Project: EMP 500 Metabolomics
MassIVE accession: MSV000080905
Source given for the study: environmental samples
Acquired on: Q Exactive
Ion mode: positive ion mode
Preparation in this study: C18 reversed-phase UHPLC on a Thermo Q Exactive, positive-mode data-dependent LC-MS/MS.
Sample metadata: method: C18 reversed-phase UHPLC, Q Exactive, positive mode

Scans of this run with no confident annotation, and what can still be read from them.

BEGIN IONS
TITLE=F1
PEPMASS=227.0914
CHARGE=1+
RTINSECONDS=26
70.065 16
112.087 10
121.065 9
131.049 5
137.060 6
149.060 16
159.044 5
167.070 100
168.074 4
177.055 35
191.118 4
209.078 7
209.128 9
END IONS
Losses from the precursor: C2H4O2 to 167.070. Fragments with one fitting formula: 112.087 C5H10N3+, 70.065 C4H8N+. Commonly read as 70.065 (proline immonium), though other structures fit.

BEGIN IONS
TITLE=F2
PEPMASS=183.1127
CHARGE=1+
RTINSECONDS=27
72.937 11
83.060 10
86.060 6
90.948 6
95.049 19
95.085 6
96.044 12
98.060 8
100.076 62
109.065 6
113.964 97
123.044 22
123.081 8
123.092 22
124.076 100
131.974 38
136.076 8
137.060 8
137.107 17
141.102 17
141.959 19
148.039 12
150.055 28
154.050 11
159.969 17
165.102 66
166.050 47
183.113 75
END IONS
Losses from the precursor: H2O to 165.102, C2H2O to 141.102, CH2O2 to 137.107, C2H4O2 to 123.092. C9H15N2O2+; most likely C9H14N2O2 as [M+H]+. No structure assigned. A better scan would help confirm this. (p = 0.76)

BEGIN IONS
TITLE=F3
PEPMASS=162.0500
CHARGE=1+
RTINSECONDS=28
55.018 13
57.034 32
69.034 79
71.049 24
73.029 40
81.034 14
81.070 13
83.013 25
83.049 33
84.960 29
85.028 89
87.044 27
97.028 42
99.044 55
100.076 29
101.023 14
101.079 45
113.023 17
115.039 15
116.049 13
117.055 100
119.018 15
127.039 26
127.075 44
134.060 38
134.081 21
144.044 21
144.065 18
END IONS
Not annotated.

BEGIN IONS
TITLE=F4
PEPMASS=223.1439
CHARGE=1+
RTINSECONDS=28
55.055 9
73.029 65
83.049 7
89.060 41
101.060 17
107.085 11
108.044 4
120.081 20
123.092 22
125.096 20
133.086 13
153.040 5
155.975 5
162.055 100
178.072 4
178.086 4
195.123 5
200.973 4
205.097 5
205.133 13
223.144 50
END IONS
Losses from the precursor: H2O to 205.133. Assigned ions: 205.133 C12H17N2O+, 125.096 C8H13O+, 123.092 C7H11N2+, 120.081 C8H10N+, 101.060 C5H9O2+, 73.029 C3H5O2+. Ion formula probably C12H19N2O2+. (p = 0.83)

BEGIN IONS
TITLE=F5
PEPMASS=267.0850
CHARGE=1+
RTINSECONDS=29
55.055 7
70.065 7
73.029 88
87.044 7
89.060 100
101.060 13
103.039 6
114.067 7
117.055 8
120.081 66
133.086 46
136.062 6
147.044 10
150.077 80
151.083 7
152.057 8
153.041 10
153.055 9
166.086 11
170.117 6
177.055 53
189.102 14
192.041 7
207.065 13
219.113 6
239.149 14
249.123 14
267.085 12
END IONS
Losses from the precursor: C2H4O2 to 207.065. Fragments with one fitting formula: 153.055 C8H9O3+, 150.077 C6H8N5+, 120.081 C8H10N+, 117.055 C5H9O3+, 89.060 C4H9O2+, 87.044 C4H7O2+, 73.029 C3H5O2+, 55.055 C4H7+. Commonly read as 120.081 (phenylalanine immonium), 89.060 (polyethylene glycol unit), though other structures fit.

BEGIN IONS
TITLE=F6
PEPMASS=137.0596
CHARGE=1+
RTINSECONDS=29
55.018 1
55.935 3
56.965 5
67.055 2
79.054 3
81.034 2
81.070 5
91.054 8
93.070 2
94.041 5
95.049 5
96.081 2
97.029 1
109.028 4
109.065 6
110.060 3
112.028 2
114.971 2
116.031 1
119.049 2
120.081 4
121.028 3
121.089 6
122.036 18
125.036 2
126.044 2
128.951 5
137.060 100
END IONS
Losses from the precursor: CO to 109.065, C2H4 to 109.028, C2H2O to 95.049, CH2O2 to 91.054. Fragments with one fitting formula: 95.049 C6H7O+, 93.070 C7H9+, 91.054 C7H7+, 81.070 C6H9+, 81.034 C5H5O+, 79.054 C6H7+, 67.055 C5H7+, 55.018 C3H3O+. Commonly read as 91.054 (benzyl or tropylium), though other structures fit.

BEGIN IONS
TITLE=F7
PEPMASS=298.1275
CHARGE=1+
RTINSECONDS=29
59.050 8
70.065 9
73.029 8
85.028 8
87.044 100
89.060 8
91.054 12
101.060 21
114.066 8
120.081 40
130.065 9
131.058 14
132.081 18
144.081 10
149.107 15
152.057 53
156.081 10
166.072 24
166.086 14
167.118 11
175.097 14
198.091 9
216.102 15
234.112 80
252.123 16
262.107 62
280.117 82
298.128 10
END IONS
Losses from the precursor: H2O to 280.117, 2 H2O to 262.107, CH2O2 to 252.123, CH2O2 + H2O to 234.112. C14H20NO6+; most likely C14H19NO6 as [M+H]+. No structure assigned. A better scan would help confirm this. (p = 0.87).
Ranked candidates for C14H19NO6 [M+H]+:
O=C(O)C(Cc1ccccc1)NCC(=O)C(O)C(O)CO (14%)
O=C(O)C(Cc1ccccc1)NCC1(O)OCC(O)C1O (11%)
not listed (75%)

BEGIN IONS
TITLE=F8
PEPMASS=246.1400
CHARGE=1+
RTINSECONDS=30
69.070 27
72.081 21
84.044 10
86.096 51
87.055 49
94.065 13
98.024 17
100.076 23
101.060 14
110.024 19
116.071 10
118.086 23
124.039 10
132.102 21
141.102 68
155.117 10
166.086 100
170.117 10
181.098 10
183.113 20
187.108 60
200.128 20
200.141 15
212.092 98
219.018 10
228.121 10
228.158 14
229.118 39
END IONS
Fragments with one fitting formula: 87.055 C3H7N2O+.

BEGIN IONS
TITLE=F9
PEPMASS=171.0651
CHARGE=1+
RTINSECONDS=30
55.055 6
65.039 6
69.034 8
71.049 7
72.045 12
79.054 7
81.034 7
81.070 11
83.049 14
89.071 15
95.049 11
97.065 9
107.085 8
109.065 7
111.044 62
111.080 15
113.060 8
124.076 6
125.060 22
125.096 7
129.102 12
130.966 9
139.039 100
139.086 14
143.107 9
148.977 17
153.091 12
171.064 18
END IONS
Losses from the precursor: CH4O to 139.039, CH2O2 to 125.060, C2H4O2 to 111.044. Fragments with one fitting formula: 125.060 C7H9O2+, 97.065 C6H9O+, 95.049 C6H7O+, 89.071 C3H9N2O+, 83.049 C5H7O+, 81.070 C6H9+, 79.054 C6H7+, 69.034 C4H5O+.

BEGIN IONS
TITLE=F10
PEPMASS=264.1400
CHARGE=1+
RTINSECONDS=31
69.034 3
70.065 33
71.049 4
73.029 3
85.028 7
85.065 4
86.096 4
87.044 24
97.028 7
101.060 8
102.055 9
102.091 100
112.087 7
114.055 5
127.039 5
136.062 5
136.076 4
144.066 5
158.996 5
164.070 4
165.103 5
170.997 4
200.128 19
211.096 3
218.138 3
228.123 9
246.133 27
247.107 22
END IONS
Fragments with one fitting formula: 102.091 C5H12NO+, 70.065 C4H8N+. Commonly read as 70.065 (proline immonium), though other structures fit.

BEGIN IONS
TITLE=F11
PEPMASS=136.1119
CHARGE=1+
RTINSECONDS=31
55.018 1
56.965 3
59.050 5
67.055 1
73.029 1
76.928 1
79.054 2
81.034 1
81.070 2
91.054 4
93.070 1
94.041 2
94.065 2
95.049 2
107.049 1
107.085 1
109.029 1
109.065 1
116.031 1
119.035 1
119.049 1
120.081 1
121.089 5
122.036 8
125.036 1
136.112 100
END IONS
Losses from the precursor: C3H6 to 94.065, C2H7N to 91.054. Fragment formulas: 94.065 C6H8N+, 91.054 C7H7+, 81.070 C6H9+, 79.054 C6H7+. Ion formula C9H14N+; adduct and structure open.

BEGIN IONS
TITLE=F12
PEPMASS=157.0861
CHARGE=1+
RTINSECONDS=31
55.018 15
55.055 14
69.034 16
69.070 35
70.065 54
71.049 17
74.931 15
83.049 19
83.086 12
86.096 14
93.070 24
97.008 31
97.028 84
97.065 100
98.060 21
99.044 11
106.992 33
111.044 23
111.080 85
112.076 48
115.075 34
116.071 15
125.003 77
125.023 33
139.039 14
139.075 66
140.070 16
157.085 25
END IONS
Losses from the precursor: H2O to 139.075, C2H2O to 115.075, CH2O2 to 111.080, C2H4O2 to 97.065. Fragments with one fitting formula: 115.075 C6H11O2+, 112.076 C6H10NO+, 111.080 C7H11O+, 111.044 C6H7O2+, 97.065 C6H9O+, 97.028 C5H5O2+, 93.070 C7H9+, 69.070 C5H9+.

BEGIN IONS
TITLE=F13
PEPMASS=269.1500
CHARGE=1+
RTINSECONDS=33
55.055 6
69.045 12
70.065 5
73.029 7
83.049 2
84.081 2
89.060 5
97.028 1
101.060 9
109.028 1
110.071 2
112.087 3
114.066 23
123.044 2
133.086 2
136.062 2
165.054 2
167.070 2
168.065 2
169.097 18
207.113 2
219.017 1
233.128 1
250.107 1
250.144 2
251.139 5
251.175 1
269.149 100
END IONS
Losses from the precursor: H2O to 251.139. Ion formula probably C13H21N2O4+. A better scan would help confirm this. (p = 0.71)

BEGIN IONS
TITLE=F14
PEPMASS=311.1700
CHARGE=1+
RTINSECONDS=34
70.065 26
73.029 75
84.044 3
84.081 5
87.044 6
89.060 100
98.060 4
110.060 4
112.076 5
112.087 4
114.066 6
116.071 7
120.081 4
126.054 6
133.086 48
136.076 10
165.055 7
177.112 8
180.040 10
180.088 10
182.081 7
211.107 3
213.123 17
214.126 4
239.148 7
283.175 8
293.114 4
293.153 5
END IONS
Fragments with one fitting formula: 136.076 C8H10NO+, 133.086 C6H13O3+, 116.071 C5H10NO2+, 114.066 C4H8N3O+, 89.060 C4H9O2+, 87.044 C4H7O2+, 73.029 C3H5O2+, 70.065 C4H8N+. Commonly read as 133.086 (polyethylene glycol unit), 89.060 (polyethylene glycol unit), 70.065 (proline immonium), though other structures fit.

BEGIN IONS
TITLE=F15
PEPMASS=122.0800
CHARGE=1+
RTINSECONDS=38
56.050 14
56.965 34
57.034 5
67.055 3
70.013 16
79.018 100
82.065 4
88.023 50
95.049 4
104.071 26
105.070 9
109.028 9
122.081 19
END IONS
Losses from the precursor: H2O to 104.071. Fragments with one fitting formula: 104.071 C4H10NO2+, 56.050 C3H6N+.

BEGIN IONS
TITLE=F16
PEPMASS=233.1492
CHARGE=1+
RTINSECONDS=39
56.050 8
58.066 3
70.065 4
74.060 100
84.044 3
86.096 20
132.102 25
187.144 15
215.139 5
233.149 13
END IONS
Losses from the precursor: CH2O2 to 187.144. Peaks explained: 132.102 C6H14NO2+, 74.060 C3H8NO+. C10H21N2O4+; most likely C10H20N2O4 as [M+H]+. No structure assigned. (p = 0.98).
Ranked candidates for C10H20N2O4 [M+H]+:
Threonylleucine, CC(C)CC(NC(=O)C(N)C(C)O)C(=O)O (30%)
Thr-Ile, CCC(C)C(NC(=O)C(N)C(C)O)C(=O)O (10%)
not listed (60%)

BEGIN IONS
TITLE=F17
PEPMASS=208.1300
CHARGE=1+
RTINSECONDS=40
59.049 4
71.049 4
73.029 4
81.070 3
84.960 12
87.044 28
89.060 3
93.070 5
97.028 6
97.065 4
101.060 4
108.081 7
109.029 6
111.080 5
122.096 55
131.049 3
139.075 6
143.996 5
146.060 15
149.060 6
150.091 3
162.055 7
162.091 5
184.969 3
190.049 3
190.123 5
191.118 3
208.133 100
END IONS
Fragments with one fitting formula: 111.080 C7H11O+, 97.065 C6H9O+, 89.060 C4H9O2+, 87.044 C4H7O2+, 81.070 C6H9+, 73.029 C3H5O2+, 71.049 C4H7O+, 59.049 C3H7O+.

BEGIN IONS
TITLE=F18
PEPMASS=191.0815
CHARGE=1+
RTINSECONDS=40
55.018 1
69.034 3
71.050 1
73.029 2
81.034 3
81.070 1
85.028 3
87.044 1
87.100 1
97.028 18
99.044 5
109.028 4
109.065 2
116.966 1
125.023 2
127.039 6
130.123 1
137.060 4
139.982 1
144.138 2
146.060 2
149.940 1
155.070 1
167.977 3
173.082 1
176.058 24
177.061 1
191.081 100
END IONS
Assigned ions: 137.060 C8H9O2+, 109.028 C6H5O2+, 99.044 C5H7O2+, 97.028 C5H5O2+. C10H11N2O2+; most likely C10H10N2O2 as [M+H]+. No structure assigned. (p = 0.81)

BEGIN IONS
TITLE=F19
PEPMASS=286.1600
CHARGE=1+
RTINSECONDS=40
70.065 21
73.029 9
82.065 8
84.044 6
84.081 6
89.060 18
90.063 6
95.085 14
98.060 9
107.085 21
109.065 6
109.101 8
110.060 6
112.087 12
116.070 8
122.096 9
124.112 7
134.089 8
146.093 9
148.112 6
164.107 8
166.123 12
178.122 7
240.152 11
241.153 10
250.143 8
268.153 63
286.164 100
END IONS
Fragments with one fitting formula: 166.123 C10H16NO+, 122.096 C8H12N+, 107.085 C8H11+, 98.060 C5H8NO+, 95.085 C7H11+, 89.060 C4H9O2+, 73.029 C3H5O2+, 70.065 C4H8N+. Commonly read as 89.060 (polyethylene glycol unit), 70.065 (proline immonium), though other structures fit.
